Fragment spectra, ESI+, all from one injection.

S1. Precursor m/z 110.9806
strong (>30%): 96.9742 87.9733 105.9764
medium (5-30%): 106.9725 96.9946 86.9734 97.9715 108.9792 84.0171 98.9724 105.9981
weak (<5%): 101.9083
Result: Likely inorganic or metal-containing ion. tR 5.1 min.

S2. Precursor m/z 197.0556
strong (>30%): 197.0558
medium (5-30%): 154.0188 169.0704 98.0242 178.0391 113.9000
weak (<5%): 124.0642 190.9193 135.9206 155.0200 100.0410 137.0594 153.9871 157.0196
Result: Low-mass fragments fit 98.0242 C4H4NO2+. Formula: undetermined. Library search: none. tR 4.9 min.

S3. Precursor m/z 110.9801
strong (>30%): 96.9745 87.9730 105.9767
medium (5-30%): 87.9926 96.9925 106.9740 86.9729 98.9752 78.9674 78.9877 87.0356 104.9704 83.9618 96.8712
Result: Likely inorganic or metal-containing ion. tR 5.0 min.

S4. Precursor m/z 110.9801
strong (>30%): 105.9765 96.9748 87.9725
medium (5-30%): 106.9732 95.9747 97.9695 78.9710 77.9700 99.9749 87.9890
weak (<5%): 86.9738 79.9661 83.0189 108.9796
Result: Likely inorganic or metal-containing ion. tR 5.1 min.

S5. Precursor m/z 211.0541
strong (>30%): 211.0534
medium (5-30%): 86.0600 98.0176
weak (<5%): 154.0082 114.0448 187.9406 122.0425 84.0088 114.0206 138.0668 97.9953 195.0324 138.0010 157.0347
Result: Ranked ion formulas (unconfirmed): C9H11N2O2S+ (score 0.75, explains 63%). If right, neutral C9H10N2O2S, [M+H]+. Assuming C9H11N2O2S+: main product ions: 138.0010 C6H4NOS+, 86.0600 C4H8NO+, 84.0088 C3H2NO2+. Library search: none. tR 4.0 min.

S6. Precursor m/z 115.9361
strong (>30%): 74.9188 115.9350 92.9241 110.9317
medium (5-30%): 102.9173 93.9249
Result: Likely inorganic or metal-containing ion. tR 6.6 min.

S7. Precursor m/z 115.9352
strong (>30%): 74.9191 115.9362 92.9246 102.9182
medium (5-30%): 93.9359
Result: Likely inorganic or metal-containing ion. tR 6.6 min.

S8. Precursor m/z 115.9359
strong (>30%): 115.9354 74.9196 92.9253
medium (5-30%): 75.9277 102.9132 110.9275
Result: Likely inorganic or metal-containing ion. tR 6.6 min.

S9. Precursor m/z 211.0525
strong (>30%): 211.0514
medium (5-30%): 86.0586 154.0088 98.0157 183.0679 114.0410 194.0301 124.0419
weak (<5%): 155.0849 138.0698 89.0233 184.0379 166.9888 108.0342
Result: Low-mass fragments fit 86.0586 C4H8NO+. Ranked ion formulas (unconfirmed): C9H11N2O2S+ (score 0.31, explains 47%). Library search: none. tR 3.9 min.

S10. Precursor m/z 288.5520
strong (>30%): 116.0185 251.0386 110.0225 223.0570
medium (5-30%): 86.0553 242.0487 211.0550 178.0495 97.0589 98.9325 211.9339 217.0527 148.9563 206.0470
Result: Formula: undetermined. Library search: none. tR 3.8 min.

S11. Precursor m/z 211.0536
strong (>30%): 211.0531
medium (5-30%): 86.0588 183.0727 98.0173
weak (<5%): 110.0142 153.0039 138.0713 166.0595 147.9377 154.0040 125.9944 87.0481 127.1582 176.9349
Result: Low-mass fragments fit 86.0588 C4H8NO+. Formula: undetermined. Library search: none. tR 4.0 min.

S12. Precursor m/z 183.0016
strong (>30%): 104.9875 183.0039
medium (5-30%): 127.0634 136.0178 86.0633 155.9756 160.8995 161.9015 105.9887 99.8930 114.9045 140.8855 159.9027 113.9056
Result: Likely inorganic or metal-containing ion. This scan alone may not settle the call. tR 3.9 min.

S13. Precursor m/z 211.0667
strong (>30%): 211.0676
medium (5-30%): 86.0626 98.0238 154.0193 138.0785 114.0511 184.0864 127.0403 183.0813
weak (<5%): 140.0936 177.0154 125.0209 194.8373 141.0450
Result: Formula: undetermined. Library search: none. tR 4.9 min.

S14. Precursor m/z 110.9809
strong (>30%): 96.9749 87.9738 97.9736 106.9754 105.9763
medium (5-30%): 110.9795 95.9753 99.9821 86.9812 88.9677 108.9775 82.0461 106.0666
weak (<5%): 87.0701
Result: Likely inorganic or metal-containing ion. tR 5.1 min.

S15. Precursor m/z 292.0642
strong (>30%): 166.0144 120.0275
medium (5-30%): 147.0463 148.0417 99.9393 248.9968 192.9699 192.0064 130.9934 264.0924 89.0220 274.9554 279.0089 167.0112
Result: Low-mass fragments fit 89.0220 C3H5O3+. Ranked ion formulas (unconfirmed): C14H14NO4S+ (score 0.32, explains 55%). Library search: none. tR 3.9 min.

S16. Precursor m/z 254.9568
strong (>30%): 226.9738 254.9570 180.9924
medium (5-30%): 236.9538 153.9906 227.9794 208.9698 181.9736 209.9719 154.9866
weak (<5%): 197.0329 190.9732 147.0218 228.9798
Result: Likely inorganic or metal-containing ion. tR 3.2 min.

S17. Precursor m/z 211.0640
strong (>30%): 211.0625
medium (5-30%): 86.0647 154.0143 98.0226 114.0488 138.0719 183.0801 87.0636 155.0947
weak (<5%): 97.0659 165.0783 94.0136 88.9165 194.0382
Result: Precursor loses NH3 to 194.0382. Low-mass fragments fit 97.0659 C6H9O+. Formula: undetermined. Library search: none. tR 4.7 min.

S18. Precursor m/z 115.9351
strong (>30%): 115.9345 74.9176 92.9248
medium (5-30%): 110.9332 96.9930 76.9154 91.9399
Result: Likely inorganic or metal-containing ion. tR 6.5 min.

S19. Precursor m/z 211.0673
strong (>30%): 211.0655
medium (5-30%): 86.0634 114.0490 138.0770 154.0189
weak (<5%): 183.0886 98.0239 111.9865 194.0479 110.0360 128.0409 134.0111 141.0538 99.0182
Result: Low-mass fragments fit 98.0239 C4H4NO2+. Formula: undetermined. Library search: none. tR 5.0 min.

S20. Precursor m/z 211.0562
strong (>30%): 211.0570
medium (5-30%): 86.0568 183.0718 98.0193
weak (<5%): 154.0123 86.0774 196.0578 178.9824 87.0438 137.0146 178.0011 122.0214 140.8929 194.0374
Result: Low-mass fragments fit 87.0438 C4H7O2+. Formula: undetermined. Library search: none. tR 4.2 min.

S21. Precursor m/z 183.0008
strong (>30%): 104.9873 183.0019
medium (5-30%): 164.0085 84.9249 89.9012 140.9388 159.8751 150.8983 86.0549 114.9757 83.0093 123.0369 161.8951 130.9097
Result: Likely inorganic or metal-containing ion. This scan alone may not settle the call. tR 3.9 min.

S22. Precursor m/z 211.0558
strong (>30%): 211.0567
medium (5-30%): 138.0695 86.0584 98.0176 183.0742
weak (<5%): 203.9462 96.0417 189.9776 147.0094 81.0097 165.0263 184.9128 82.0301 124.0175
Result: Low-mass fragments fit 82.0301 C4H4NO+. Formula: undetermined. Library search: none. tR 4.2 min.

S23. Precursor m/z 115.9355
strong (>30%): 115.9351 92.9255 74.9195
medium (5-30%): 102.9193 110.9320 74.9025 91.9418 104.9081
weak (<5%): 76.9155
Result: Likely inorganic or metal-containing ion. tR 6.6 min.

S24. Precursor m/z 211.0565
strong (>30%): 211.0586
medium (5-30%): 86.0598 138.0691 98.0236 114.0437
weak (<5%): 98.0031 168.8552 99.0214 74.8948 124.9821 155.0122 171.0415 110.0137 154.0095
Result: Formula: undetermined. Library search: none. tR 4.2 min.

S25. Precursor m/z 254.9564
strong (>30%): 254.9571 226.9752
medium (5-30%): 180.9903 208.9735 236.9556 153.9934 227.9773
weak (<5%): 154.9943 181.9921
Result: Likely inorganic or metal-containing ion. tR 3.2 min.

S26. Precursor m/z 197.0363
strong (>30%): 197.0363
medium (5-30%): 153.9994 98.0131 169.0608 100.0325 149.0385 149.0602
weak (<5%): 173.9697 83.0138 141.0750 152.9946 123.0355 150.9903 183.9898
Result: Precursor loses C2H2O3 to 123.0355. Low-mass fragments fit 83.0138 C4H3O2+. Formula: undetermined. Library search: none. tR 3.2 min.

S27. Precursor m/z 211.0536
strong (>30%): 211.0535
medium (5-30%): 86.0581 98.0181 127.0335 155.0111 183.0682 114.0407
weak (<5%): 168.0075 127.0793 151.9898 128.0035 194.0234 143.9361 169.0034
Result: Low-mass fragments fit 86.0581 C4H8NO+. Ranked ion formulas (unconfirmed): C9H11N2O2S+ (score 0.21, explains 35%). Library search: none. tR 4.0 min.

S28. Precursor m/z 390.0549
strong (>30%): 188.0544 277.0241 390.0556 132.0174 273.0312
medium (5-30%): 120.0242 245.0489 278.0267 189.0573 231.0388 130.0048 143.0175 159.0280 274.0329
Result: Ranked ion formulas (unconfirmed): C18H11F3N3O2S+ (score 0.90, explains 98%). If right, neutral C18H10F3N3O2S, [M+H]+. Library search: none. tR 3.1 min.

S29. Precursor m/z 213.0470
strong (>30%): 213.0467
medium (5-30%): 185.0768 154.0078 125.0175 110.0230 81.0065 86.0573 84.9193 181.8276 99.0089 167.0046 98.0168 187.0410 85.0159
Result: Precursor loses C2H6O to 167.0046. Formula: undetermined. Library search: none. tR 3.2 min.

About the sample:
Source given for the study: Escherichia coli
Acquired on: maXis 4G
Preparation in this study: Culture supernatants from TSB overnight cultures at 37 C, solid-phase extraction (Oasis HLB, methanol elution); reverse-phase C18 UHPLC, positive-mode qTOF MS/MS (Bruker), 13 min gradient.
Medium: tryptic soy broth
Material: culture supernatant
Extract: solid-phase extraction, methanol eluate
Dataset: AMG Bloom Attack
